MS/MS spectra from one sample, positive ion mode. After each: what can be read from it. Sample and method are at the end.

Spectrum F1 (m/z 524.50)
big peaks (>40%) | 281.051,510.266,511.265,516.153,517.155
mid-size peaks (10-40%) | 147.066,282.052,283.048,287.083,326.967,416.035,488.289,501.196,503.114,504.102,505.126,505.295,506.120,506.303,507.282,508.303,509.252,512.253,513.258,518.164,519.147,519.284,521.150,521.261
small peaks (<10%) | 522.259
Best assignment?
Reads as siloxane background ion. This scan alone may not settle the call. Estimated probability 0.93. Eluted at 857 s.

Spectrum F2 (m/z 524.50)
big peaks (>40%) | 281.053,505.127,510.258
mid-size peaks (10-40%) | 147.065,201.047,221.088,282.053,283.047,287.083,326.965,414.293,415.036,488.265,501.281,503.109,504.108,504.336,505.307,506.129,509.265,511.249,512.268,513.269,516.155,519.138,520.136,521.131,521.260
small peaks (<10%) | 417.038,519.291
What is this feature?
Reads as siloxane background ion. This scan alone may not settle the call. Estimated probability 0.93. Eluted at 852 s.

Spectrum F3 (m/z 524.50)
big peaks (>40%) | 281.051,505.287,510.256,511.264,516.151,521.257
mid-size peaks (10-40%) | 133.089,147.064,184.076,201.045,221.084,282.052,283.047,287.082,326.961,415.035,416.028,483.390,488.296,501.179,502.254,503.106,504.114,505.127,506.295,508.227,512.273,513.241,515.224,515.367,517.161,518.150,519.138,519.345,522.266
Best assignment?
Reads as siloxane background ion. This scan alone may not settle the call. Estimated probability 0.93. Eluted at 856 s.

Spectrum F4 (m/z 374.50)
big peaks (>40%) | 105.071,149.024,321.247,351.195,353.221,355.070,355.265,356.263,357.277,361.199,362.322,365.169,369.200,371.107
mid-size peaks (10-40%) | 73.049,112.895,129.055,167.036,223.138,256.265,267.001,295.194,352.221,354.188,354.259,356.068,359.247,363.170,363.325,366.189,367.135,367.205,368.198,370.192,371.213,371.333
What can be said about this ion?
Reads as siloxane background ion. This scan alone may not settle the call. Estimated probability 0.93. Eluted at 852 s.

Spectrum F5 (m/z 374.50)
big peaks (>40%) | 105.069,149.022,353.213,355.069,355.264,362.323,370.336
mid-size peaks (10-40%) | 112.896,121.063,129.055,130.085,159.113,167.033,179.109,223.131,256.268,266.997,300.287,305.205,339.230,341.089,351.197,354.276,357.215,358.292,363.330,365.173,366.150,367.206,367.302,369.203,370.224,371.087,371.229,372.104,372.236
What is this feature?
Reads as siloxane background ion. This scan alone may not settle the call. Estimated probability 0.93. Eluted at 854 s.

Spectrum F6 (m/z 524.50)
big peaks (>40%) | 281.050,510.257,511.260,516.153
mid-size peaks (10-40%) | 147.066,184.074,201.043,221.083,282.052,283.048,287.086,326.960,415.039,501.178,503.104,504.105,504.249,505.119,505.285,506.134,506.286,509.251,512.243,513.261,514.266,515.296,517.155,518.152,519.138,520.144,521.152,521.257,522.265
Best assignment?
Reads as siloxane background ion. This scan alone may not settle the call. Estimated probability 0.93. Eluted at 854 s.

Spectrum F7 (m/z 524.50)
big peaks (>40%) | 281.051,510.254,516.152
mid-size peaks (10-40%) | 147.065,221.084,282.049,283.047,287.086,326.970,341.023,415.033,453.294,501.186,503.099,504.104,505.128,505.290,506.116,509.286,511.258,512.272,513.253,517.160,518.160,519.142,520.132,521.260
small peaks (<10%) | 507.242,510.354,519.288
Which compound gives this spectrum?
Reads as siloxane background ion. This scan alone may not settle the call. Estimated probability 0.93. Eluted at 855 s.

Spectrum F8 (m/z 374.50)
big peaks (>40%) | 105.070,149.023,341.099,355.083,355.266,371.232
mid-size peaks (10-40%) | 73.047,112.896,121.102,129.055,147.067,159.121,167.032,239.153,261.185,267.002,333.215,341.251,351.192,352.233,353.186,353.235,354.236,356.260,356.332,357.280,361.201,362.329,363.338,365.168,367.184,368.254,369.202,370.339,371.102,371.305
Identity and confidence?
Reads as siloxane background ion. This scan alone may not settle the call. Estimated probability 0.93. Eluted at 852 s.

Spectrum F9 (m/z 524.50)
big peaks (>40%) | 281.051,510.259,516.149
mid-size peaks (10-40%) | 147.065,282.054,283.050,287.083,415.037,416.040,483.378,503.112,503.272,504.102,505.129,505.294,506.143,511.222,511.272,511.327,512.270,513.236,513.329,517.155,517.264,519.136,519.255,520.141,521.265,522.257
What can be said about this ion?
Reads as siloxane background ion. This scan alone may not settle the call. Estimated probability 0.93. Eluted at 853 s.

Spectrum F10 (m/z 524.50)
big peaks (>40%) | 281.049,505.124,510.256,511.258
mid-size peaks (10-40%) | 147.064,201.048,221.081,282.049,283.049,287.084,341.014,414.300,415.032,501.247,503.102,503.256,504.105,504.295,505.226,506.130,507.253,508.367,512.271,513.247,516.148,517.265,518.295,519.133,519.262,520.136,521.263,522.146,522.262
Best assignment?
Reads as siloxane background ion. This scan alone may not settle the call. Estimated probability 0.93. Eluted at 851 s.

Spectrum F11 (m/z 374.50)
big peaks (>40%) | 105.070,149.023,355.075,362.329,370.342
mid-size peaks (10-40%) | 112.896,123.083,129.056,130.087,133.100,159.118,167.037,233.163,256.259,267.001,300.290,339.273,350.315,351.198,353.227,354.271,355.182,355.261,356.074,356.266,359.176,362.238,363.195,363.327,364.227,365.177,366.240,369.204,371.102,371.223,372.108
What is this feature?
Reads as siloxane background ion. This scan alone may not settle the call. Estimated probability 0.93. Eluted at 855 s.

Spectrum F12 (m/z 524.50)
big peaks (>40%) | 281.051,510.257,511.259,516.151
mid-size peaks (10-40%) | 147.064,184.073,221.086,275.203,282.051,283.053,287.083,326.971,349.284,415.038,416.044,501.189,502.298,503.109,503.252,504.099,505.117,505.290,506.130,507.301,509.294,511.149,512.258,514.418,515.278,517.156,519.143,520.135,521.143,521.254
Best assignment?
Reads as siloxane background ion. This scan alone may not settle the call. Estimated probability 0.93. Eluted at 855 s.

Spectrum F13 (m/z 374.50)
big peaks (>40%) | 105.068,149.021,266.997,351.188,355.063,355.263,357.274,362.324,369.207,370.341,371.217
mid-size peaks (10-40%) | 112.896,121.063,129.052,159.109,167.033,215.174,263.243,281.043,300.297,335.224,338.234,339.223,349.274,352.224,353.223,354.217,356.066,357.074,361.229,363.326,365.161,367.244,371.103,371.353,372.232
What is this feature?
Reads as siloxane background ion. This scan alone may not settle the call. Estimated probability 0.93. Eluted at 854 s.

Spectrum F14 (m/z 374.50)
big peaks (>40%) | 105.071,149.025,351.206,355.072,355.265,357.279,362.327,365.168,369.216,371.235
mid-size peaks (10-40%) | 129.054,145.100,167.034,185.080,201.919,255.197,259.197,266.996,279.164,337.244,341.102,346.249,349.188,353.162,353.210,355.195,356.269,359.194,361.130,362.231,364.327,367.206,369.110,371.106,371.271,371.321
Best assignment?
Reads as siloxane background ion. This scan alone may not settle the call. Estimated probability 0.93. Eluted at 851 s.

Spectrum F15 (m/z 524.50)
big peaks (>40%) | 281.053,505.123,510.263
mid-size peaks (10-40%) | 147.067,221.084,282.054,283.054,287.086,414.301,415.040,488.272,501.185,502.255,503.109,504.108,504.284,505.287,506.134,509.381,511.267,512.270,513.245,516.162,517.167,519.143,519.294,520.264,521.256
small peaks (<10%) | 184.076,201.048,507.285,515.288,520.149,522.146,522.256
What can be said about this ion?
Reads as siloxane background ion. This scan alone may not settle the call. Estimated probability 0.93. Eluted at 852 s.

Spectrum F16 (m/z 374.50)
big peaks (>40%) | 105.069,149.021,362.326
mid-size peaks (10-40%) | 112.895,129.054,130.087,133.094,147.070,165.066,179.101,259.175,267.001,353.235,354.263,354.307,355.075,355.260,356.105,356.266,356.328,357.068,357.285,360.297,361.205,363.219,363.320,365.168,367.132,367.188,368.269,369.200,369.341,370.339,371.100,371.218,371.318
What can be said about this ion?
Reads as siloxane background ion. This scan alone may not settle the call. Estimated probability 0.93. Eluted at 853 s.

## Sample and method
Organism or sample type: Homo sapiens
Instrument: TripleTOF 5600+
Material: serum
Method: SWATH positive mode
Clinical group: NASH with hepatocellular carcinoma
Study: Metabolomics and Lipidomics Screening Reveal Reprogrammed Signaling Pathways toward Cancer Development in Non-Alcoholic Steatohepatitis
Tags: NASH, HCC, Cancer, Metabolomics
